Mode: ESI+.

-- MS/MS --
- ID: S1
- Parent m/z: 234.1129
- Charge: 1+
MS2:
234.112 [100] [precursor]; 230.981 [4]; 219.088 [1]; 218.080 [2]; 208.061 [2];
205.002 [4]; 188.092 [3]; 186.991 [3]; 178.058 [8]; 177.055 [61] [C10H9O3+];
177.007 [2]; 176.071 [2]; 173.081 [2]; 170.081 [1]; 161.021 [4];
158.996 [3]; 147.044 [1]; 145.028 [7] [C9H5O2+]; 132.102 [2]; 130.065 [2];
123.965 [1]; 113.964 [2]; 87.045 [1]; 86.097 [2]
Tentative composition C13H16NO3+. A better scan would help confirm this. (p = 0.75). Retention time: 40 s.

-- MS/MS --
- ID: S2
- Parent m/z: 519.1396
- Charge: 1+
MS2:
446.131 [17]; 372.096 [6] [C12H22NO10S+]; 371.097 [17]; 317.080 [27] [C12H17N2O6S+]; 308.097 [7] [C15H18NO4S+];
306.080 [5]; 300.056 [13]; 299.071 [29] [C12H15N2O5S+]; 288.068 [7]; 251.052 [15];
233.061 [7]; 231.046 [5]; 210.022 [23] [C9H8NO3S+]; 205.099 [4]; 198.025 [20] [C4H8NO8+];
197.030 [19] [C5H9O8+]; 196.043 [60] [C9H10NO2S+]; 188.071 [30] [C11H10NO2+]; 184.076 [16]; 179.051 [20] [C8H9N3S+•];
179.018 [10]; 178.052 [6]; 177.033 [70] [C5H9N2O3S+]; 172.017 [5]; 171.011 [100] [C7H7O3S+];
166.087 [30] [C9H12NO2+]; 162.024 [13]; 160.078 [14]; 149.039 [5]; 139.040 [7] [C7H7O3+];
133.062 [7] [C4H9N2O3+]; 130.052 [32]; 129.067 [7] [C5H9N2O2+]; 120.082 [33]; 84.045 [8] [C4H6NO+];
76.023 [5]
Ion C19H27N4O11S+, likely [M+H]+ of C19H26N4O11S; structure open. (p = 0.78). Retention time: 37 s.

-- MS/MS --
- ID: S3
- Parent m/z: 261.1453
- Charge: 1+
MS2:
245.124 [2]; 244.122 [14]; 243.134 [8] [C11H19N2O4+]; 242.154 [6]; 216.127 [4];
215.058 [4]; 198.112 [19] [C10H16NO3+]; 197.129 [11] [C10H17N2O2+]; 194.032 [2]; 189.028 [3];
188.074 [5]; 186.077 [8] [C8H12NO4+]; 181.100 [2]; 173.083 [3]; 171.015 [7];
170.063 [7]; 166.038 [5]; 163.089 [2]; 158.082 [9] [C7H12NO3+]; 155.070 [8] [C8H11O3+];
148.062 [4]; 143.120 [5]; 141.020 [2]; 139.041 [3]; 133.107 [6];
132.102 [69] [C6H14NO2+]; 130.050 [15] [C5H8NO3+]; 116.072 [2]; 111.045 [3]; 105.005 [5];
102.056 [4]; 100.026 [5]; 87.101 [7]; 86.097 [100] [C5H12N+]; 86.061 [2];
84.046 [37]
Tentatively gamma-Glutamylleucine, CC(C)CC(NC(=O)CCC(N)C(=O)O)C(=O)O or a related isomer (C11H20N2O5, [M+H]+). (p = 0.54). Retention time: 38 s.
Structure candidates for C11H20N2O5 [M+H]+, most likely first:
gamma-Glutamylleucine, CC(C)CC(NC(=O)CCC(N)C(=O)O)C(=O)O 0.54
gamma-Glu-Ile, CCC(C)C(NC(=O)CCC(N)C(=O)O)C(=O)O 0.15
2-[[(4S)-4-amino-4-carboxybutanoyl]amino]hexanoic acid, CCCCC(NC(=O)CCC(N)C(=O)O)C(=O)O 0.08
none of these 0.23

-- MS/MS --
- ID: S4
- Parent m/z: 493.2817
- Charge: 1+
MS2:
493.281 [100] [precursor]; 476.256 [4] [C28H34N3O4+]; 465.258 [4]; 464.253 [8]; 451.248 [2];
450.238 [7]; 420.204 [1]; 419.205 [2]; 323.150 [1]; 322.143 [5];
269.085 [3]; 266.089 [8]; 265.086 [32]; 265.060 [2]; 253.090 [3];
252.078 [2] [C14H10N3O2+]; 251.070 [16]; 247.078 [1]; 230.209 [2]; 229.202 [10] [C11H25N4O+];
214.192 [5] [C11H24N3O+]; 212.176 [4] [C11H22N3O+]; 188.072 [1] [C11H10NO2+]; 171.152 [1]; 169.136 [2];
156.123 [1]; 155.118 [20] [C8H15N2O+]; 129.139 [4] [C7H17N2+]; 120.082 [1]; 120.058 [7] [C8H8O+•];
119.049 [10] [C8H7O+]; 112.112 [5] [C7H14N+]; 100.077 [6]; 98.097 [10] [C6H12N+]; 91.056 [2] [C7H7+];
84.082 [3]
Tentatively O=C1C2c3cc(ccc3OC2c2ccc(O)cc2)C2CC(O)=NCCCN1CCCCNCCCN2 or a related isomer (C28H36N4O4, [M+H]+). Likely class: 2-arylbenzofuran flavonoids. (p = 0.52). Retention time: 39 s.
Structure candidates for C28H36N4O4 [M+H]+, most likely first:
O=C1C2c3cc(ccc3OC2c2ccc(O)cc2)C2CC(O)=NCCCN1CCCCNCCCN2 0.35
O=C1CC2NCCCNCCCCN(CCCN1)C(=O)C=Cc1ccc(O)c(c1)Oc1ccc2cc1 0.12
O=C1CC2NCCCNCCCCN(CCCN1)C(=O)C1c3c(cccc32)OC1c1ccc(O)cc1 0.11
O=C1CC2NCCCCNCCCN(CCCN1)C(=O)C1c3cc2ccc3OC1c1ccc(O)cc1 0.06
none of these 0.36

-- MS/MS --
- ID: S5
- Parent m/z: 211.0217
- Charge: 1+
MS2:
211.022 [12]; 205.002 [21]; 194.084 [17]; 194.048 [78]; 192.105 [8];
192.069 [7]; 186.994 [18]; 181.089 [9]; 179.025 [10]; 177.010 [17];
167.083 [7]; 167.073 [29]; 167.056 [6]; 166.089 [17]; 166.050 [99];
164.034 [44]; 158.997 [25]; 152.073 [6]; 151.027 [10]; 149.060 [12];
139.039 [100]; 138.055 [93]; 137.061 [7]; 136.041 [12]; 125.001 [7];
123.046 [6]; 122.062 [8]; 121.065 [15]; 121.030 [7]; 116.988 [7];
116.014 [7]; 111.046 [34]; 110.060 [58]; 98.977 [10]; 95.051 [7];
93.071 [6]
The ion is C7H8NaO6+. Another ion of the same compound would help confirm this. Much of the strong signal is not assigned to this ion. Retention time: 37 s.

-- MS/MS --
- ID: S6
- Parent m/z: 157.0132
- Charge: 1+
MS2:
157.013 [5] [precursor]; 153.956 [2]; 146.961 [4]; 140.006 [6]; 139.003 [72];
135.945 [2]; 129.018 [20] [C5H5O4+]; 128.951 [5]; 125.003 [11]; 116.071 [12];
112.076 [34]; 112.011 [6]; 111.008 [100] [C5H3O3+]; 106.992 [4]; 97.008 [4]
The ion is C6H5O5+. A better scan would help confirm this. (p = 0.98). Retention time: 44 s.
Structure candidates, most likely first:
Citric acid, O=C(O)CC(O)(CC(=O)O)C(=O)O as [M+H-2H2O]+ 0.30
2-(2,5-dioxofuran-3-yl)acetic acid, O=C(O)CC1=CC(=O)OC1=O as [M+H]+ 0.15
2,6-dioxo-3H-pyran-5-carboxylic acid, O=C1CC=C(C(=O)O)C(=O)O1 as [M+H]+ 0.08
O=C1C=C(C(=O)O)CC(=O)O1 as [M+H]+ 0.07
2-(3-hydroxy-5-oxofuran-2-ylidene)acetic acid, O=C(O)C=C1OC(=O)C=C1O as [M+H]+ 0.03
none of these 0.37

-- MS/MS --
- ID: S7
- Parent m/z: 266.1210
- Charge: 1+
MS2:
263.007 [3]; 205.105 [15]; 204.102 [100] [C12H14NO2+]; 148.047 [5]; 147.044 [47] [C9H7O2+];
121.065 [3]
Ion C14H20NO2S+, likely [M]+ of C14H20NO2S; structure open. (p = 0.87). Retention time: 41 s.
Structure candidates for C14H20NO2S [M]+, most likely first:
C[S+](C)CCCNC(=O)C=Cc1ccc(O)cc1 (in silico) 0.24
none of these 0.76

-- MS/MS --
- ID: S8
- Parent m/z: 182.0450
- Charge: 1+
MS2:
182.045 [5] [precursor]; 165.054 [2]; 165.038 [11]; 164.034 [100] [C8H6NO3+]; 159.969 [6];
141.959 [4]; 137.043 [7]; 136.075 [7]; 136.039 [87] [C7H6NO2+]; 131.974 [12];
123.044 [3]; 113.964 [23]
[M+H]+ of C8H7NO4, probably DIBOA, O=C1C(O)Oc2ccccc2N1O. (p = 0.76). Retention time: 44 s.
Structure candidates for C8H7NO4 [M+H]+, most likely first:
DIBOA, O=C1C(O)Oc2ccccc2N1O 0.76
O=C1Nc2ccc(O)cc2OC1O 0.04
none of these 0.20

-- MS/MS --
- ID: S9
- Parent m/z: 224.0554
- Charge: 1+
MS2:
224.055 [100] [precursor]; 208.064 [54]; 207.068 [8]; 206.084 [7]; 200.976 [11];
197.064 [10]; 196.060 [85] [C9H10NO4+]; 193.040 [7]; 181.037 [17] [C8H7NO4+•]; 180.066 [33] [C9H10NO3+];
180.029 [9] [C8H6NO4+]; 179.058 [33] [C9H9NO3+•]; 178.086 [9]; 178.050 [17] [C9H8NO3+]; 177.957 [8];
175.040 [8]; 166.052 [6]; 166.014 [14] [C7H4NO4+]; 165.057 [10]; 165.044 [16];
164.036 [13]; 162.057 [6]; 156.984 [5]; 155.975 [14]; 153.057 [10];
153.044 [10]; 150.057 [6]; 147.046 [7]; 137.047 [36] [C7H7NO2+•]; 136.076 [8] [C8H10NO+];
136.040 [10] [C7H6NO2+]; 125.060 [9] [C7H9O2+]; 123.044 [26] [C7H7O2+]; 120.082 [7]; 110.037 [8];
95.051 [6]
Tentative composition C10H10NO5+. (p = 0.85). Retention time: 41 s.

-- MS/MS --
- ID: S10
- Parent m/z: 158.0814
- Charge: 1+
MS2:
158.081 [21] [precursor]; 153.956 [7]; 146.961 [14]; 140.071 [9] [C7H10NO2+]; 140.006 [5];
139.003 [15]; 135.945 [9]; 132.081 [7]; 131.974 [10]; 129.018 [4];
128.951 [17]; 125.961 [5]; 125.003 [16]; 117.074 [2]; 116.071 [38] [C5H10NO2+];
114.128 [3]; 114.092 [3]; 113.964 [16]; 113.079 [7]; 113.071 [3];
112.076 [100] [C6H10NO+]; 112.011 [5]; 111.008 [21]; 107.951 [3]; 106.992 [5];
98.061 [4]; 97.008 [7]; 90.948 [6]; 88.969 [4]
Tentatively N-acetylproline, CC(=O)N1CCCC1C(=O)O or a related isomer (C7H11NO3, [M+H]+). (p = 0.52). Retention time: 36 s.
Structure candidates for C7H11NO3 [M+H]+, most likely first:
N-acetylproline, CC(=O)N1CCCC1C(=O)O 0.49
none of these 0.51

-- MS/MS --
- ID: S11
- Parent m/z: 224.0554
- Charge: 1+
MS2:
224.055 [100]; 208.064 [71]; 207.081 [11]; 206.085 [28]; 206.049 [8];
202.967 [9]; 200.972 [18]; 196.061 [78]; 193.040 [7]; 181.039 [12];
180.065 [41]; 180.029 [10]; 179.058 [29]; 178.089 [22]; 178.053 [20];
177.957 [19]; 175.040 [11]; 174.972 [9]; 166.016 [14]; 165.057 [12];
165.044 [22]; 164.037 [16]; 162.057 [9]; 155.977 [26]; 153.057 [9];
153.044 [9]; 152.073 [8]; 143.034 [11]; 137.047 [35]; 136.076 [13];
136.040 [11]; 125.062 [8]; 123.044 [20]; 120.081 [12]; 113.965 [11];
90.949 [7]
Tentative composition C10H10NO5+. Retention time: 36 s.

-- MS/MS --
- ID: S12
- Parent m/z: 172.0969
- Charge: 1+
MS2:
172.097 [33] [precursor]; 167.953 [4]; 155.070 [27] [C8H11O3+]; 154.088 [7]; 149.940 [39];
148.977 [14]; 146.963 [3]; 140.044 [3]; 140.006 [7]; 139.039 [13];
139.004 [24]; 131.930 [12]; 130.968 [6]; 129.055 [16] [C6H9O3+]; 129.020 [5];
128.952 [4]; 128.144 [7]; 127.077 [5]; 126.093 [6]; 125.962 [4];
125.025 [7]; 113.025 [4] [C5H5O3+]; 112.077 [6]; 112.013 [5]; 111.044 [31] [C6H7O2+];
111.008 [22]; 101.060 [15] [C5H9O2+]; 100.113 [14] [C6H14N+]; 98.985 [3]; 90.905 [13];
89.071 [13]; 88.049 [4]; 87.045 [100] [C4H7O2+]; 86.061 [5] [C4H8NO+]; 83.087 [4];
83.051 [12]
The ion is C8H14NO3+. A better scan would help confirm this. (p = 0.97). Retention time: 43 s.

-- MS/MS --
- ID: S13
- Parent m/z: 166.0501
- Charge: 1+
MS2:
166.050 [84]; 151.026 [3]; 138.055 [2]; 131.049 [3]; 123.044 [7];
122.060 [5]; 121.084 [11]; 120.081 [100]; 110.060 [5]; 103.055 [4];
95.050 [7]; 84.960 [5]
The ion is C8H8NO3+. A better scan would help confirm this. Much of the strong signal is not assigned to this ion. Retention time: 44 s.

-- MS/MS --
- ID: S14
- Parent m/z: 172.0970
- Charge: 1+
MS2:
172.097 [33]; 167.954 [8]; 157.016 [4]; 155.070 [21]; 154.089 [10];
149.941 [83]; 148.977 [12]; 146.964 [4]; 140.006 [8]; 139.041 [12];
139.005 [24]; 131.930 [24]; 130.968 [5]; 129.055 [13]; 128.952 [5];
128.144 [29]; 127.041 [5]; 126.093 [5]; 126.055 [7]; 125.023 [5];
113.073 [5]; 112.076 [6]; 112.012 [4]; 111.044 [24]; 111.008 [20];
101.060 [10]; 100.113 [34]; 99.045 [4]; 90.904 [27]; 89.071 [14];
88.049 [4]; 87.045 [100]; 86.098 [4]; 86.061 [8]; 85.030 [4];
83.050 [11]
The ion is C8H14NO3+. A better scan would help confirm this. Retention time: 35 s.

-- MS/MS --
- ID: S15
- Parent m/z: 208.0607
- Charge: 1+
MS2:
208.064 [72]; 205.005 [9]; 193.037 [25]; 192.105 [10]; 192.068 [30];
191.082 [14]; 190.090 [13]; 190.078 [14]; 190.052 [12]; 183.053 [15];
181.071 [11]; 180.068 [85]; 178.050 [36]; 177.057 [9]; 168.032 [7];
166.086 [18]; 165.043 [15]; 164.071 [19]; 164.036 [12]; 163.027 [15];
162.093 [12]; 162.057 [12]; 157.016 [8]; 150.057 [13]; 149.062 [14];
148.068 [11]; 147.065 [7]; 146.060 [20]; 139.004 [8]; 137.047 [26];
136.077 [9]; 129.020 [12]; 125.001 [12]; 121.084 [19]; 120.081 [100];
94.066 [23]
The ion is C10H10NO4+. Retention time: 37 s.

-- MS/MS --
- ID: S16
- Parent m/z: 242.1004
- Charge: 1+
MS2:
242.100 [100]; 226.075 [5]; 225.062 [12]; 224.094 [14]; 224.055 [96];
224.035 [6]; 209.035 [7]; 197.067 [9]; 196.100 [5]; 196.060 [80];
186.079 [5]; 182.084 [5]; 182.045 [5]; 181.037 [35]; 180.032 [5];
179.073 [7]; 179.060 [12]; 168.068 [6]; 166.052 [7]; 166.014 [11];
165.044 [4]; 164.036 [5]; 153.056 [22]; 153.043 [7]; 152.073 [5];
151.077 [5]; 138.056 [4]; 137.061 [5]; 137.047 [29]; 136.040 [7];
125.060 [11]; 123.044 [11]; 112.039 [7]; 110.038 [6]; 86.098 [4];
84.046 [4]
Tentative composition C9H17NNaO5+. Much of the strong signal is not assigned to this ion. Retention time: 42 s.

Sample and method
Organism or sample type: Zea mays
MS platform: Q-Exactive
Run details: health: healthy; method: Q-Exactive LC-MS/MS
Title: 3D-Maize I
